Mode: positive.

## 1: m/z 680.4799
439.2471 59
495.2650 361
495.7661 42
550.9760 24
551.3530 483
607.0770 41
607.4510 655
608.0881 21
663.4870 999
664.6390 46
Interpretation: Ion formula C42H67NO4P+; adduct and structure open. This ion alone may not settle the call. It comes off at 13.6 min.

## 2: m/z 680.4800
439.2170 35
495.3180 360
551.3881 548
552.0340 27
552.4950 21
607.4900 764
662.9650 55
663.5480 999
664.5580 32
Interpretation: Ion formula C42H67NO4P+; adduct and structure open. This ion alone may not settle the call. Some main peaks are unassigned, so the spectrum may be mixed. It comes off at 13.6 min.

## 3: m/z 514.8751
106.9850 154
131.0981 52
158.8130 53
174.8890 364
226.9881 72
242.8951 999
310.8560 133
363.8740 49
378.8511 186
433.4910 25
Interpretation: Reads as inorganic or metal-containing ion. It comes off at 13.7 min.

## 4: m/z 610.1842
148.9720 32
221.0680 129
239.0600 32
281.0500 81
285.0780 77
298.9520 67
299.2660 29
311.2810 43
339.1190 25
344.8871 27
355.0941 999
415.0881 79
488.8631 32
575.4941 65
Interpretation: Reads as siloxane background ion. This scan alone may not settle the call. It comes off at 13.6 min.

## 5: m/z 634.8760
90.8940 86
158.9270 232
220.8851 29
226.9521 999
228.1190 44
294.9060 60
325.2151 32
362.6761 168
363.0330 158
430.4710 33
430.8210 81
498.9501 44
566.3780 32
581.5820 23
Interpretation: Reads as inorganic or metal-containing ion. It comes off at 13.7 min.

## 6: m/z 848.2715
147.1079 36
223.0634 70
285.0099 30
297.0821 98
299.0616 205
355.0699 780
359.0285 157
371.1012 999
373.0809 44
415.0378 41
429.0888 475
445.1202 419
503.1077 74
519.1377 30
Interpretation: Reads as siloxane background ion. It comes off at 13.7 min.

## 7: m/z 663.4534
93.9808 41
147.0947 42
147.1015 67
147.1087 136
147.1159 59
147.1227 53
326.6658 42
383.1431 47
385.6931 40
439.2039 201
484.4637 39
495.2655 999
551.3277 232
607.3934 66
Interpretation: Likely Tris(2,4-di-tert-butylphenyl)phosphate, CC(C)(C)c1ccc(OP(=O)(Oc2ccc(C(C)(C)C)cc2C(C)(C)C)Oc2ccc(C(C)(C)C)cc2C(C)(C)C)c(C(C)(C)C)c1 (C42H63O4P, [M+H]+). It comes off at 13.6 min.
Structure candidates for C42H63O4P [M+H]+, most likely first: Tris(2,4-di-tert-butylphenyl)phosphate, CC(C)(C)c1ccc(OP(=O)(Oc2ccc(C(C)(C)C)cc2C(C)(C)C)Oc2ccc(C(C)(C)C)cc2C(C)(C)C)c(C(C)(C)C)c1: 76%; tris(3,5-ditert-butylphenyl) phosphate, CC(C)(C)c1cc(OP(=O)(Oc2cc(C(C)(C)C)cc(C(C)(C)C)c2)Oc2cc(C(C)(C)C)cc(C(C)(C)C)c2)cc(C(C)(C)C)c1: 4%; other: 20%
Annotated peaks: 147.1159: C11H15+; 495.2655: C30H40O4P+ loss of C12H24; 551.3277: C34H48O4P+ loss of C8H16

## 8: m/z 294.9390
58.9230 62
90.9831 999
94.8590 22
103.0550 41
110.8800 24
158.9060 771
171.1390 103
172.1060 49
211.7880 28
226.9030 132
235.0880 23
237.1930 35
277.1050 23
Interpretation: Reads as inorganic or metal-containing ion. It comes off at 13.7 min.

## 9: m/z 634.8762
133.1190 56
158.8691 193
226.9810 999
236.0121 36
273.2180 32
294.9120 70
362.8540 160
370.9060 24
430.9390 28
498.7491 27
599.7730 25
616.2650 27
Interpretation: Reads as inorganic or metal-containing ion. It comes off at 13.6 min.

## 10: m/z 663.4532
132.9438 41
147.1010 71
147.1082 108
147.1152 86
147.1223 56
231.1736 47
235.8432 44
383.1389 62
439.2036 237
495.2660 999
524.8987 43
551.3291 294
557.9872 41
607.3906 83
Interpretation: Likely Tris(2,4-di-tert-butylphenyl)phosphate, CC(C)(C)c1ccc(OP(=O)(Oc2ccc(C(C)(C)C)cc2C(C)(C)C)Oc2ccc(C(C)(C)C)cc2C(C)(C)C)c(C(C)(C)C)c1 (C42H63O4P, [M+H]+). It comes off at 13.7 min.
Structure candidates for C42H63O4P [M+H]+, most likely first: Tris(2,4-di-tert-butylphenyl)phosphate, CC(C)(C)c1ccc(OP(=O)(Oc2ccc(C(C)(C)C)cc2C(C)(C)C)Oc2ccc(C(C)(C)C)cc2C(C)(C)C)c(C(C)(C)C)c1: 76%; tris(3,5-ditert-butylphenyl) phosphate, CC(C)(C)c1cc(OP(=O)(Oc2cc(C(C)(C)C)cc(C(C)(C)C)c2)Oc2cc(C(C)(C)C)cc(C(C)(C)C)c2)cc(C(C)(C)C)c1: 4%; other: 20%
Annotated peaks: 231.1736: C16H23O+; 383.1389: C22H24O4P+; 439.2036: C26H32O4P+; 495.2660: C30H40O4P+ loss of C12H24; 607.3906: C38H56O4P+ loss of C4H8

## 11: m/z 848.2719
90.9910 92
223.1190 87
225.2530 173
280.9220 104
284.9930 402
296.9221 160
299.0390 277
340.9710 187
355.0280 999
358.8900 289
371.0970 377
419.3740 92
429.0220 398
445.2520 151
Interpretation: Reads as siloxane background ion. This scan alone may not settle the call. It comes off at 13.6 min.

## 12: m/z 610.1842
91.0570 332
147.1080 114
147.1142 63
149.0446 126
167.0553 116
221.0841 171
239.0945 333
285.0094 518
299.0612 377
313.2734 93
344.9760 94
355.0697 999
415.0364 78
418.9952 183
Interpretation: Reads as siloxane background ion. It comes off at 13.6 min.

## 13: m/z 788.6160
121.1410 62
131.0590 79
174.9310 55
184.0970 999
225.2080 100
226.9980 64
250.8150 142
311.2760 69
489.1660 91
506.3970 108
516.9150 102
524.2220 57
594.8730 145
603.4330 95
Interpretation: Likely the lipid PC 36:1 (C44H86NO8P, [M+H]+). It comes off at 13.6 min.
Annotated peaks: 184.0970: C9H14NO3+; 506.3970: C27H57NO5P+

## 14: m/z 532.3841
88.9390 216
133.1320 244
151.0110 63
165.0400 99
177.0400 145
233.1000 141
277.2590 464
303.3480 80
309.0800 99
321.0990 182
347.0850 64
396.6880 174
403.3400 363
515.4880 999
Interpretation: Losses from the precursor: C5H7NO3 to 403.3400. Fragments with one fitting formula: 165.0400 C6H5N4O2+. It comes off at 13.7 min.

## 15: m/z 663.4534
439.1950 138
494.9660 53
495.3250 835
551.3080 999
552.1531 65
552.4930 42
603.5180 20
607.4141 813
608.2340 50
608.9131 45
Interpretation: Ion formula C42H64O4P+; adduct and structure open. This scan alone may not settle the call. Some main peaks are unassigned, so the spectrum may be mixed. It comes off at 13.6 min.

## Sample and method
Source: Komagataella phaffii
Instrument: Orbitrap ID-X
Sample metadata: material: yeast cells; method: reverse phase, positive mode, MSn (MS3) on Orbitrap ID-X
Title: Komagataella phaffii lipids RP IDX
